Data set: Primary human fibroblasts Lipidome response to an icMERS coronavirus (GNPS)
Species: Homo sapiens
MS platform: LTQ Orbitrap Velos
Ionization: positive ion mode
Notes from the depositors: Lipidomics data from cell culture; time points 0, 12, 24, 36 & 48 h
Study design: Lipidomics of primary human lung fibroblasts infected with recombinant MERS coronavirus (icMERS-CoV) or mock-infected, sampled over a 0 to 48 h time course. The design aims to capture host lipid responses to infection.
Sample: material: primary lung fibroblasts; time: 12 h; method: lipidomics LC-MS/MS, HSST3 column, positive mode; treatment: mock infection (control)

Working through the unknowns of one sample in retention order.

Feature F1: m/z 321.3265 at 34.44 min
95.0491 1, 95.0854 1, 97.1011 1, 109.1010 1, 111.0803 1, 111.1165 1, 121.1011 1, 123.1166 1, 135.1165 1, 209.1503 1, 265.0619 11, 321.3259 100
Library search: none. No formula scored well. Small ions: 135.1165 C10H15+, 123.1166 C9H15+, 121.1011 C9H13+, 109.1010 C8H13+, 97.1011 C7H13+, 95.0854 C7H11+.

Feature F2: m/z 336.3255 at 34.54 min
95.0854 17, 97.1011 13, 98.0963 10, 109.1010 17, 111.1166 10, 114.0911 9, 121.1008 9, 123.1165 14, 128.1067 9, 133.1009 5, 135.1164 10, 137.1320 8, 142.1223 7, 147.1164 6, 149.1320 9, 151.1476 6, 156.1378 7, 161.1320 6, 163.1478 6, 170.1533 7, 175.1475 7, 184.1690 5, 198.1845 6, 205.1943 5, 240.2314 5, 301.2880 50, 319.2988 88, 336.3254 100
Composition C22H42NO+; not identified further. Confidence 0.99.
Annotated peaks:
- m/z 95.0854 C7H11+
- m/z 97.1011 C7H13+
- m/z 98.0963 C6H12N+
- m/z 109.1010 C8H13+
- m/z 111.1166 C8H15+
- m/z 114.0911 C6H12NO+
- m/z 121.1008 C9H13+
- m/z 123.1165 C9H15+
- m/z 128.1067 C7H14NO+
- m/z 133.1009 C10H13+
- m/z 135.1164 C10H15+
- m/z 137.1320 C10H17+ (loss of C12H25NO)
- m/z 142.1223 C8H16NO+ (loss of C14H26)
- m/z 147.1164 C11H15+ (loss of C11H27NO)
- m/z 149.1320 C11H17+ (loss of C11H25NO)
- m/z 151.1476 C11H19+ (loss of C11H23NO)
- m/z 156.1378 C9H18NO+ (loss of C13H24)
- m/z 161.1320 C12H17+ (loss of C10H25NO)
- m/z 163.1478 C12H19+ (loss of C10H23NO)
- m/z 170.1533 C10H20NO+ (loss of C12H22)
- m/z 175.1475 C13H19+ (loss of C9H23NO)
- m/z 184.1690 C11H22NO+ (loss of C11H20)
- m/z 198.1845 C12H24NO+ (loss of C10H18)
- m/z 205.1943 C15H25+ (loss of C7H17NO)
- m/z 240.2314 C15H30NO+ (loss of C7H12)
- m/z 301.2880 C22H37+ (loss of H2O + NH3)
- m/z 319.2988 C22H39O+ (loss of NH3)
- m/z 336.3254 precursor

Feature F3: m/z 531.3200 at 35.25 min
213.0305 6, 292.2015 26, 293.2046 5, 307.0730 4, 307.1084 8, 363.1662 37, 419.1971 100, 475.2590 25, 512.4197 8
Tentative composition C31H48O5P+. Confidence 0.62.
Annotated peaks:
- m/z 213.0305 C9H10O4P+
- m/z 307.0730 C15H16O5P+
- m/z 307.1084 C16H20O4P+
- m/z 419.1971 C23H32O5P+ (loss of C8H16)
- m/z 475.2590 C27H40O5P+ (loss of C4H8)

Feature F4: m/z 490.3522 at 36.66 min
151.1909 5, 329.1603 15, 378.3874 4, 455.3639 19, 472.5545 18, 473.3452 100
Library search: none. Candidate ion formulas, none certain: C29H48NO5+ 0.08.

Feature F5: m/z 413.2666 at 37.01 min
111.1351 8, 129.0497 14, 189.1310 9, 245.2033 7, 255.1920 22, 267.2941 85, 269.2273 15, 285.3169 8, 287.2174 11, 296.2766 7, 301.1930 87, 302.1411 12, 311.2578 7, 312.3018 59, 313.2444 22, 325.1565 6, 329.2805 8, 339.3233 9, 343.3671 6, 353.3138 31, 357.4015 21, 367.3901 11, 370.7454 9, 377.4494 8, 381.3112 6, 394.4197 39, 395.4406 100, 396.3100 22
Tentative composition C24H38NaO4+. This scan alone may not settle the call.

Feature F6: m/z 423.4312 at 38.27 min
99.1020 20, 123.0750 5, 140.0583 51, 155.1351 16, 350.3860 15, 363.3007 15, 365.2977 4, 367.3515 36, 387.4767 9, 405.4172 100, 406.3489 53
Tentative composition C27H55N2O+. This scan alone may not settle the call. Much of the strong signal is not assigned to this ion.

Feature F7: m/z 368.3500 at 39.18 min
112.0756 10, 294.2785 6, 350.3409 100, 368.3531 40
C23H46NO2+; most likely C23H45NO2 as [M+H]+. No structure assigned. Confidence 0.89.
Possible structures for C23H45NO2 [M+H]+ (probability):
- CCCCCCCCCCCCCCCCCCNC(=O)CCC(C)=O (in silico) 10%
- N-(3-hydroxypropyl)-3,7,11,15-tetramethylhexadec-2-enamide, CC(=CC(=O)NCCCO)CCCC(C)CCCC(C)CCCC(C)C 4%
- not listed 86%
Annotated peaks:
- m/z 112.0756 C6H10NO+
- m/z 294.2785 C19H36NO+ (loss of C4H10O)
- m/z 350.3409 C23H44NO+ (loss of H2O)
- m/z 368.3531 precursor

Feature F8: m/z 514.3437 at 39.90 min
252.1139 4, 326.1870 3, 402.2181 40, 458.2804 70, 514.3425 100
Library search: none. Candidate ion formulas, none certain: C31H49NO3P+ 0.11. Losses from the precursor: C4H8 to 458.2804.
